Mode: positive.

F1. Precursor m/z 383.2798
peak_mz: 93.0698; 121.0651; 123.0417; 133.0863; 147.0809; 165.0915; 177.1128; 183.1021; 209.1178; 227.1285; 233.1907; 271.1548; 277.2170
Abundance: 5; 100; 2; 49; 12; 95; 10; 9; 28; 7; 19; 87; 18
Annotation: [M+H]+ of C22H38O5, probably Triton X-45(n=4), CC(C)(C)CC(C)(C)c1ccc(OCCOCCOCCOCCO)cc1. Observed at 6.3 min.
Ranked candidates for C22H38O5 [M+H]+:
- Triton X-45(n=4), CC(C)(C)CC(C)(C)c1ccc(OCCOCCOCCOCCO)cc1 (75%)
- not listed (25%)
Fragment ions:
- 277.2170 C18H29O2+ from *CCOCCOc1ccc(C(C)(C)CC(C)(C)C)cc1
- 271.1548 C14H23O5+ from *c1ccc(OCCOCCOCCOCCO)cc1
- 233.1907 C16H25O+ from *CCOc1ccc(C(C)(C)CC(C)(C)C)cc1
- 227.1285 C12H19O4+
- 209.1178 C12H17O3+
- 183.1021 C10H15O3+
- 165.0915 C10H13O2+
- 147.0809 C10H11O+
- 121.0651 C8H9O+
- 93.0698 C7H9+

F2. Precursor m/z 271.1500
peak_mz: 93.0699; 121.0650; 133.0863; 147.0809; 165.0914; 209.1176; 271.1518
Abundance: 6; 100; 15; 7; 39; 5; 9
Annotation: Small ions: 133.0863 C6H13O3+, 93.0699 C7H9+. No formula scored well. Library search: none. Observed at 6.4 min.

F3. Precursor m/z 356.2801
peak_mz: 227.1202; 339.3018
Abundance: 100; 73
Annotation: Ion formula C20H38NO4+; adduct and structure open. This scan alone may not settle the call. Much of the strong signal is not assigned to this ion. Observed at 6.4 min.

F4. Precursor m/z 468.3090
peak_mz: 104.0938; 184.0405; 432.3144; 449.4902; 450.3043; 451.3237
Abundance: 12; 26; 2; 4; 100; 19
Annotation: Ion formula C22H47NO7P+; adduct and structure open. This scan alone may not settle the call. Observed at 6.4 min.

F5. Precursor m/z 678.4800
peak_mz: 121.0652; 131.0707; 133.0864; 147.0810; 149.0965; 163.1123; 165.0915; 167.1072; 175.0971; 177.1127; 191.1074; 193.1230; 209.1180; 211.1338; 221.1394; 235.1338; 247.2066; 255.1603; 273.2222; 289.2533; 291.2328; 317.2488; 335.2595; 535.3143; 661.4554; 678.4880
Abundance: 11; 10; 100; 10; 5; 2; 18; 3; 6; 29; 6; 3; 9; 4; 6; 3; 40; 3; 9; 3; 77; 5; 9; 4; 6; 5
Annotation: Tentatively CCCCCCCCCc1ccc(OCCOCCOCCOCCOCCOCCOCCOCCOCCOCCO)cc1 or a related isomer (C35H64O11, [M+NH4]+). Observed at 6.4 min.
Ranked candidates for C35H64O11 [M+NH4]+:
- CCCCCCCCCc1ccc(OCCOCCOCCOCCOCCOCCOCCOCCOCCOCCO)cc1 (34%)
- CC(C)CC(C)CC(C)c1ccc(OCCOCCOCCOCCOCCOCCOCCOCCOCCOCCO)cc1 (6%)
- CCC(C)CCC(CC)c1ccc(OCCOCCOCCOCCOCCOCCOCCOCCOCCOCCO)cc1 (6%)
- CCCCCCC(C)(C)c1ccc(OCCOCCOCCOCCOCCOCCOCCOCCOCCOCCO)cc1 (4%)
- CC(C)CCCCCCc1ccc(OCCOCCOCCOCCOCCOCCOCCOCCOCCOCCO)cc1 (3%)
- not listed (47%)
Fragment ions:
- 678.4880 C35H68NO11+ (precursor)
- 661.4554 C35H65O11+
- 335.2595 C21H35O3+
- 317.2488 C21H33O2+
- 291.2328 C19H31O2+
- 273.2222 C19H29O+
- 247.2066 C17H27O+
- 221.1394 C10H21O5+
- 211.1338 C12H19O3+
- 209.1180 C12H17O3+
- 191.1074 C12H15O2+
- 177.1127 C8H17O4+
- 175.0971 C8H15O4+
- 165.0915 C10H13O2+
- 149.0965 C10H13O+
- 147.0810 C10H11O+
- 133.0864 C6H13O3+
- 131.0707 C6H11O3+
- 121.0652 C8H9O+

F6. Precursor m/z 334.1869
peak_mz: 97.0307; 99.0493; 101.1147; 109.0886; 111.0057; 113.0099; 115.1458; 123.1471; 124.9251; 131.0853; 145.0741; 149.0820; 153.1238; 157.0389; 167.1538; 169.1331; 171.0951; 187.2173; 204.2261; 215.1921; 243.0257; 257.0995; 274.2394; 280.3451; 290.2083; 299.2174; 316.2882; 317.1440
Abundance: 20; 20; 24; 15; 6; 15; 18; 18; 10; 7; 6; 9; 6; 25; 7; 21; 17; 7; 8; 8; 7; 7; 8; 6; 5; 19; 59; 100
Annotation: Ion formula C15H28NO7+; adduct and structure open. This scan alone may not settle the call. Much of the strong signal is not assigned to this ion. Observed at 6.5 min.

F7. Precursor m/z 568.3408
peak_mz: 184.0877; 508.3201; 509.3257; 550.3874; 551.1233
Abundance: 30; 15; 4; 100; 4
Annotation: Ion formula C30H51NO7P+; adduct and structure open. This scan alone may not settle the call. Much of the strong signal is not assigned to this ion. Observed at 6.5 min.

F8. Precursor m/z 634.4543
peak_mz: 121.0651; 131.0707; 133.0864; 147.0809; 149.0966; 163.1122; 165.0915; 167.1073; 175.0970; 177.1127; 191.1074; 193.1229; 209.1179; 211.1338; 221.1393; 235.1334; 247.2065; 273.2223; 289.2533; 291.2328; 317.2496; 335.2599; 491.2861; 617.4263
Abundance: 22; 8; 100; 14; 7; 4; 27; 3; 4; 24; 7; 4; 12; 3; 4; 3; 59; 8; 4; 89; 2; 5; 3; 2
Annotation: Tentatively Nonoxynol-9, CCCCCCCCCc1ccc(OCCOCCOCCOCCOCCOCCOCCOCCOCCO)cc1 (C33H60O10, [M+NH4]+). Class: Phenol ethers. Observed at 6.5 min.
Ranked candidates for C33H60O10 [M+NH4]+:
- Nonoxynol-9, CCCCCCCCCc1ccc(OCCOCCOCCOCCOCCOCCOCCOCCOCCO)cc1 (52%)
- CCC(C)CCC(CC)c1ccc(OCCOCCOCCOCCOCCOCCOCCOCCOCCO)cc1 (7%)
- CCC(C)CC(C)(CC)c1ccc(OCCOCCOCCOCCOCCOCCOCCOCCOCCO)cc1 (6%)
- CCCCCCC(C)(C)c1ccc(OCCOCCOCCOCCOCCOCCOCCOCCOCCO)cc1 (5%)
- not listed (30%)
Fragment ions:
- 335.2599 C21H35O3+
- 291.2328 C19H31O2+
- 273.2223 C19H29O+
- 247.2065 C17H27O+
- 209.1179 C12H17O3+
- 191.1074 C12H15O2+
- 177.1127 C8H17O4+
- 175.0970 C8H15O4+
- 165.0915 C10H13O2+
- 163.1122 C11H15O+
- 149.0966 C10H13O+
- 147.0809 C10H11O+
- 133.0864 C6H13O3+
- 131.0707 C6H11O3+
- 121.0651 C8H9O+

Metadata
Organism: Homo sapiens
Mass spectrometer: LTQ Velos ETD
Sample metadata: material: blood plasma; method: LC-MS/MS lipidomics, positive mode
Project: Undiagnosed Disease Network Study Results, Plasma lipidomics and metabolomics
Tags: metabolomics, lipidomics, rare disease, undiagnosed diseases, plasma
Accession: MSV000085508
